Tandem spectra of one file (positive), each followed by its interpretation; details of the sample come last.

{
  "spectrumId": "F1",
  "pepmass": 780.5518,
  "data": [[86.097, 3], [125.000, 2], [146.982, 26, "C2H5NaO4P+"], [184.074, 100], [185.077, 5], [575.504, 8], [576.508, 4], [597.486, 19], [598.488, 8], [599.494, 2], [721.479, 15, "C39H71NaO8P+ loss of C3H9N"], [722.481, 8], [723.483, 2], [780.551, 23, "C42H80NNaO8P+ (precursor)"]]
}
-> Tentative composition C42H80NNaO8P+. Class: Glycerophospholipids. RT 10.3 min.

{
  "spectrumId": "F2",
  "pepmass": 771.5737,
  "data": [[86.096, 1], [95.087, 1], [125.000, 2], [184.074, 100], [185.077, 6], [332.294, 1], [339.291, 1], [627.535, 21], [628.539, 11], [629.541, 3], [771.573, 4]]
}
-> Likely the lipid PE 38:3 (C43H80NO8P, [M+H]+). The selected precursor is its M+1 isotope peak. RT 10.0 min.

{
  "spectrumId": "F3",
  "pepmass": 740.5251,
  "data": [[97.101, 4], [120.969, 4], [135.117, 4, "C10H15+"], [164.010, 16], [184.073, 40], [265.252, 4, "C18H33O+"], [306.280, 100, "C20H36NO+"], [307.282, 35], [308.288, 6], [577.516, 9], [599.501, 14, "C37H68NaO4+"], [600.506, 8, "C33H72NNaO4P+"], [601.518, 52, "C37H70NaO4+"], [602.523, 14]]
}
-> Tentative composition C39H76NNaO8P+. Class: Glycerophospholipids. RT 10.4 min.

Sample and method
Acquired on: maXis
Sample metadata: blank injection
Extract: ethanol
Method: C18 RP-UPLC, Bruker maXis Impact QTOF
Material: food
Dataset: ONR - Human Diet - QTOF
Repository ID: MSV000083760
